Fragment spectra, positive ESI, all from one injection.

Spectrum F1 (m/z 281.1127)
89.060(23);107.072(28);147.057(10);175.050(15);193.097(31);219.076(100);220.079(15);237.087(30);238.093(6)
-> Ranked ion formulas (unconfirmed): C13H17N2O5+, score 0.61. Top candidate: [M+H]+ of C13H16N2O5. Assuming C13H17N2O5+: fragment formulas: 237.087 C11H13N2O4+, 219.076 C11H11N2O3+, 193.097 C10H13N2O2+, 175.050 C9H7N2O2+, 147.057 C8H7N2O+, 107.072 C4H11O3+, 89.060 C4H9O2+. Retention 0.1 min.

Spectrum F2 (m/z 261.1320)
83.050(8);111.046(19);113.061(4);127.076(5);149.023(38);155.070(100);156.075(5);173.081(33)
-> Likely magnesium adduct ion: MgC12H19N3O2+. Retention 0.1 min.

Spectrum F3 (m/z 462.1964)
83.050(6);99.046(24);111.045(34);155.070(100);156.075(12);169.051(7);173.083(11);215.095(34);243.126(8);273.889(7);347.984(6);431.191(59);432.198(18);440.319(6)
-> Ranked ion formulas (unconfirmed): C20H32NO11+, score 0.35; C18H33NNaO11+, score 0.20. Retention 0.1 min.

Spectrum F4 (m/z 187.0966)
83.050(17) C5H7O+;83.087(8) C6H11+;85.029(74) C4H5O2+;87.045(6) C4H7O2+;88.022(69);99.044(42) C5H7O2+;99.082(8) C6H11O+;101.061(8) C5H9O2+;103.040(14) C4H7O3+;111.044(30) C6H7O2+;115.076(8) C6H11O2+;127.076(5) C7H11O2+;129.056(20) C6H9O3+;143.072(12) C7H11O3+;145.049(23) C6H9O4+;155.070(100) C8H11O3+;156.076(6);171.068(15) C8H11O4+;187.097(69) C9H15O4+ (precursor)
-> Ion C9H15O4+, likely [M+H]+ of C9H14O4; structure open. Retention 0.1 min.
Possible structures for C9H14O4 [M+H]+ (probability): 4-(1-methoxyethoxy)-2,5-dimethylfuran-3-one, COC(C)OC1=C(C)OC(C)C1=O (16%) | none of these (84%)

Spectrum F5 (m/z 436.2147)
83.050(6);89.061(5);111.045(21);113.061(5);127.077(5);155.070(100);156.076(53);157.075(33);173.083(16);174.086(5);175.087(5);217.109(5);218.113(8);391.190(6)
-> Likely magnesium adduct ion: MgC16H34N3O9+. Retention 0.1 min.

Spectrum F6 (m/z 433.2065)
83.050(7) C5H7O+;111.044(15) C6H7O2+;127.075(4) C7H11O2+;155.070(100) C8H11O3+;156.073(11);173.081(21) C8H13O4+;217.107(15) C10H17O5+;389.180(8) C18H29O9+;433.206(30) C20H33O10+ (precursor)
-> [M+H]+ of C20H32O10; best candidate, uncertain: 1,4,7,14,17,20-hexaoxacyclohexacosane-8,13,21,26-tetrone, O=C1CCCCC(=O)OCCOCCOC(=O)CCCCC(=O)OCCOCCO1. Class: Carboxylic acids and derivatives. Retention 0.1 min.
Possible structures for C20H32O10 [M+H]+ (probability): 1,4,7,14,17,20-hexaoxacyclohexacosane-8,13,21,26-tetrone, O=C1CCCCC(=O)OCCOCCOC(=O)CCCCC(=O)OCCOCCO1 (67%) | none of these (33%)

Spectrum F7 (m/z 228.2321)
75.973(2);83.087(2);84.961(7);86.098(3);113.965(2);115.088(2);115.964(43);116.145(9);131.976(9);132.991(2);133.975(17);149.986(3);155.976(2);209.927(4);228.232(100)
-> Best ion formula, uncertain: C14H30NO+. Retention 0.2 min.

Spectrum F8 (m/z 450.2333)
111.044(14) C6H7O2+;155.070(100) C8H11O3+;156.076(12);173.083(25) C8H13O4+;217.110(17);389.179(12) C18H29O9+;433.152(4);433.206(79) C20H33O10+;434.211(27)
-> [M+NH4]+ of C20H32O10, probably 1,4,7,14,17,20-hexaoxacyclohexacosane-8,13,21,26-tetrone, O=C1CCCCC(=O)OCCOCCOC(=O)CCCCC(=O)OCCOCCO1. Class: Carboxylic acids and derivatives. Retention 0.2 min.
Possible structures for C20H32O10 [M+NH4]+ (probability): 1,4,7,14,17,20-hexaoxacyclohexacosane-8,13,21,26-tetrone, O=C1CCCCC(=O)OCCOCCOC(=O)CCCCC(=O)OCCOCCO1 (73%) | none of these (27%)

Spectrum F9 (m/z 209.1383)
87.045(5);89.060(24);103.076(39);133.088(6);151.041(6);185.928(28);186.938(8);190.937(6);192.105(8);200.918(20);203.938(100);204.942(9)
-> Ion formula C9H21O5+; adduct and structure open. Some main peaks are unassigned, so the spectrum may be mixed. Retention 0.2 min.

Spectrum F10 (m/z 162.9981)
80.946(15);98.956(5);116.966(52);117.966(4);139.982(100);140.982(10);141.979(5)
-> Likely inorganic or metal-containing ion. Retention 0.2 min.

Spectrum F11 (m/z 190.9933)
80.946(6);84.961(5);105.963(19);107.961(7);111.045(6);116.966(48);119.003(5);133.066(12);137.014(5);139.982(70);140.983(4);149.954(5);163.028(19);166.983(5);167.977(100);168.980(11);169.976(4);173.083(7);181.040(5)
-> Likely inorganic or metal-containing ion. Retention 0.2 min.

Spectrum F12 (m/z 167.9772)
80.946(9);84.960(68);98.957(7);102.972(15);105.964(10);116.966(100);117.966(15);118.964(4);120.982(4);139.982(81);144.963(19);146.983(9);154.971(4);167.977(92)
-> Likely inorganic or metal-containing ion. Retention 0.2 min.

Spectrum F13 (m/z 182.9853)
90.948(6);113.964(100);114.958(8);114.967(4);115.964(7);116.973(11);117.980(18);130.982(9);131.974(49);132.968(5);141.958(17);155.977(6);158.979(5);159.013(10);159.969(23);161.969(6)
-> Likely inorganic or metal-containing ion. Retention 0.3 min.

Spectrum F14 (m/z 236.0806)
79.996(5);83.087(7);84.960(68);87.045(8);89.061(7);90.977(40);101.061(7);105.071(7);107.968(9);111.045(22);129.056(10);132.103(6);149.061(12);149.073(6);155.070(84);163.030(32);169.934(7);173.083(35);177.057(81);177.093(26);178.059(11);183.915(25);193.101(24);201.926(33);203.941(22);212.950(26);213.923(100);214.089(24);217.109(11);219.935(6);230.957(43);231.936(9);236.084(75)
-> By mass alone: 105.071 C8H9+, 89.061 C4H9O2+, 87.045 C4H7O2+, 83.087 C6H11+. Retention 0.3 min.

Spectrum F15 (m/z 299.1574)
123.092(9) C7H11N2+;125.045(10) C3H9O5+;151.087(4) C8H11N2O+;196.094(71) C8H15NNaO3+;197.097(7);198.110(4) C8H17NNaO3+;281.147(3) C12H22N2NaO4+;299.157(100) C12H24N2NaO5+ (precursor)
-> Ion C12H24N2NaO5+, likely [M+Na]+ of C12H24N2O5; structure open. Class: Oxazinanes. Another ion of the same compound would help confirm this. Retention 0.3 min.

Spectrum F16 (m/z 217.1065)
83.050(13) C5H7O+;87.045(4) C4H7O2+;89.060(7) C4H9O2+;101.060(13) C5H9O2+;111.044(51) C6H7O2+;114.092(96);115.095(6);118.086(11);127.076(5) C7H11O2+;129.055(17) C6H9O3+;155.070(85) C8H11O3+;156.074(11);172.133(11);173.081(61) C8H13O4+;174.084(6);199.097(7) C10H15O4+;217.106(100) C10H17O5+ (precursor)
-> Best ion formula, uncertain: C10H17O5+. Class: Carboxylic acids and derivatives. Retention 0.3 min.

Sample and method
Species: Homo sapiens
Acquired on: Q Exactive
Preparation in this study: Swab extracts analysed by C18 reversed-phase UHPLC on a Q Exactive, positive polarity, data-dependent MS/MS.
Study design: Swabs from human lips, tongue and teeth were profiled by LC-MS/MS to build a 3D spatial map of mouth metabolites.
Material: mouth swab
Method: C18 RP-UHPLC, Q Exactive, positive mode
Data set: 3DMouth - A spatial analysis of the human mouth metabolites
